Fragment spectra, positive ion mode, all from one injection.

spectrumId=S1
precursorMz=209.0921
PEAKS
"70.0654","31" <C4H8N+>
"84.0810","19" <C5H10N+>
"94.0654","25" <C6H8N+>
"110.0716","53"
"121.0652","27" <C8H9O+>
"123.0920","38" <C7H11N2+>
"124.0396","11" <C6H6NO2+>
"125.0429","12"
"136.0763","12" <C8H10NO+>
"137.0464","13"
"137.1077","24" <C8H13N2+>
"149.0602","27" <C9H9O2+>
"163.0759","18"
"163.0869","16" <C9H11N2O+>
"163.0952","11"
"164.1187","39"
"181.0978","36" <C9H13N2O2+>
"191.0707","21"
"191.0819","22" <C10H11N2O2+>
"191.1183","18"
"192.0662","20" <C10H10NO3+>
"209.0927","100" <C10H13N2O3+ (precursor)>
$$$$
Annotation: C10H13N2O3+; most likely C10H12N2O3 as [M+H]+. No structure assigned. CE 30.

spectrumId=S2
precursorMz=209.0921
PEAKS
"70.0654","33" <C4H8N+>
"84.0810","19" <C5H10N+>
"87.0443","11" <C4H7O2+>
"94.0654","26" <C6H8N+>
"110.0716","54"
"121.0651","23" <C8H9O+>
"123.0921","31" <C7H11N2+>
"124.0397","12" <C6H6NO2+>
"125.0429","14"
"136.0762","13" <C8H10NO+>
"137.0464","12"
"137.1077","31" <C8H13N2+>
"149.0602","28" <C9H9O2+>
"163.0757","20"
"163.0878","15" <C9H11N2O+>
"164.1188","47"
"181.0976","36" <C9H13N2O2+>
"191.0708","18"
"191.0820","28" <C10H11N2O2+>
"191.1184","13"
"192.0662","20" <C10H10NO3+>
"209.0928","100" <C10H13N2O3+ (precursor)>
$$$$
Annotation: C10H13N2O3+; most likely C10H12N2O3 as [M+H]+. No structure assigned. CE 30.

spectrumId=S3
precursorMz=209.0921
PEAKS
"70.0653","29" <C4H8N+>
"84.0810","15" <C5H10N+>
"87.0443","18" <C4H7O2+>
"94.0655","20" <C6H8N+>
"107.0494","12" <C7H7O+>
"110.0716","46"
"121.0651","25" <C8H9O+>
"123.0920","38" <C7H11N2+>
"124.0396","13" <C6H6NO2+>
"132.0482","12"
"137.0463","13"
"137.1077","32" <C8H13N2+>
"149.0601","35" <C9H9O2+>
"163.0761","20"
"163.0953","11"
"164.1187","41"
"181.0977","32" <C9H13N2O2+>
"191.0707","23"
"191.0820","30" <C10H11N2O2+>
"191.1185","16"
"192.0667","16" <C10H10NO3+>
"209.0928","100" <C10H13N2O3+ (precursor)>
$$$$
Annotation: C10H13N2O3+; most likely C10H12N2O3 as [M+H]+. No structure assigned. CE 30.

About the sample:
Mass spectrometer: Thermo Orbitrap Exploris 480
Material: feces
Extract: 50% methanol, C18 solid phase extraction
Clinical group: ME/CFS patient
Sample: condition: MECFS; chromatography: Reversed phase; CORTECS UPLC T3 (50 x 2.1mm, 1.6um); sample source: Fecal sample
Dataset: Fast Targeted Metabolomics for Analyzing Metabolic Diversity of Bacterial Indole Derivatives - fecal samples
